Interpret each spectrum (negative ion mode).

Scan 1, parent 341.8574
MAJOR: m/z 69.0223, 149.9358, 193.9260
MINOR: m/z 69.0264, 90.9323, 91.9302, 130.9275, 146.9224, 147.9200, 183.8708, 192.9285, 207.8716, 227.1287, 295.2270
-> Likely inorganic or metal-containing ion. RT = 161 s Collision energy 21.5.

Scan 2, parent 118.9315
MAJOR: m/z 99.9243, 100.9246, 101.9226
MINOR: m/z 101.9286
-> Likely inorganic or metal-containing ion. The spectrum may be mixed. RT = 161 s Collision energy 21.5.

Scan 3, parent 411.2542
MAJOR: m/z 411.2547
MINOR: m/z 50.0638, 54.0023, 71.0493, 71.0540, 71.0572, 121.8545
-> Ion formula probably C26H35O4-. This scan alone may not settle the call. RT = 161 s Collision energy 21.5.

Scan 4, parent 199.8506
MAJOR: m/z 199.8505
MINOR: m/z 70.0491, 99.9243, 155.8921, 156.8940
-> Likely inorganic or metal-containing ion. RT = 161 s Collision energy 21.5.

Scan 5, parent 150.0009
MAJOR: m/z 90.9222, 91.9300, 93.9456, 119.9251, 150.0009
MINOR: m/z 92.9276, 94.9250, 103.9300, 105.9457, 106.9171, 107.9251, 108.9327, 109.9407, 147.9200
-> Likely inorganic or metal-containing ion. The spectrum may be mixed. RT = 162 s Collision energy 21.5.

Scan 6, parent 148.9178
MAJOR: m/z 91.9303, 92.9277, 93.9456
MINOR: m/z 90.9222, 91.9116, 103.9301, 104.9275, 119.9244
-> Likely inorganic or metal-containing ion. RT = 162 s Collision energy 21.5.

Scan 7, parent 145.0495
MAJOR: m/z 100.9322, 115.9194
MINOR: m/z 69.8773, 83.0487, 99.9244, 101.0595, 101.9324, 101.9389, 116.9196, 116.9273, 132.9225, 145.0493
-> Likely inorganic or metal-containing ion. The spectrum may be mixed. RT = 162 s Collision energy 21.5.

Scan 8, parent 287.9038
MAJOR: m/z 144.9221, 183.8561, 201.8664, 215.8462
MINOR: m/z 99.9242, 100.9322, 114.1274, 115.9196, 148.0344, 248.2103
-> Likely inorganic or metal-containing ion. RT = 162 s Collision energy 21.5.

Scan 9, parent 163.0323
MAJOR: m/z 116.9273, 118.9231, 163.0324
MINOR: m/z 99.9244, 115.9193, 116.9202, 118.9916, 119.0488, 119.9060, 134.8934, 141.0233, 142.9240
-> Likely inorganic or metal-containing ion. The spectrum may be mixed. RT = 162 s Collision energy 21.5.

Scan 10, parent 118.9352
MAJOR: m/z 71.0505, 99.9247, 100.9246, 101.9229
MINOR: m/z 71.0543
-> Likely inorganic or metal-containing ion. The spectrum may be mixed. RT = 163 s Collision energy 21.5.

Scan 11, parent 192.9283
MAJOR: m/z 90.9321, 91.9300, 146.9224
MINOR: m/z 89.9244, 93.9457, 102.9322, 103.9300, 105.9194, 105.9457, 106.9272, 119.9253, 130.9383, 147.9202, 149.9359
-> Likely inorganic or metal-containing ion. RT = 163 s Collision energy 21.5.

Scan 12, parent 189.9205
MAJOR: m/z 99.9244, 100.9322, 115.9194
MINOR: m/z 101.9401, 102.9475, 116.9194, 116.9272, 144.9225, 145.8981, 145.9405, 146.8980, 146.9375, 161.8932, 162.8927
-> Likely inorganic or metal-containing ion. RT = 163 s Collision energy 21.5.

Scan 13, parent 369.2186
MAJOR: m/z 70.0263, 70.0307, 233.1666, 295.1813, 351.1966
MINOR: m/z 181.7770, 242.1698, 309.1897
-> Ion formula probably C22H29N2O3-. This scan alone may not settle the call. RT = 163 s Collision energy 21.5.

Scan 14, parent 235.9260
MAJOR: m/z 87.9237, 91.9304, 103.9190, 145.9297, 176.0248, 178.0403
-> Likely inorganic or metal-containing ion. RT = 163 s Collision energy 21.5.

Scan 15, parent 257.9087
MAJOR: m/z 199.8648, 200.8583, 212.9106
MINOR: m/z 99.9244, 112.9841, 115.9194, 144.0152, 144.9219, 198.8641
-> Likely inorganic or metal-containing ion. RT = 163 s Collision energy 21.5.

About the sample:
Source: Solanum lycopersicum
Instrument: Thermo Q Exactive Plus Orbitrap
Strain: Moneymaker
Method: C30 reversed phase, negative mode
Extract: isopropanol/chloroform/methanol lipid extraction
Material: roots
Treatment: control (no waterlogging)
Sample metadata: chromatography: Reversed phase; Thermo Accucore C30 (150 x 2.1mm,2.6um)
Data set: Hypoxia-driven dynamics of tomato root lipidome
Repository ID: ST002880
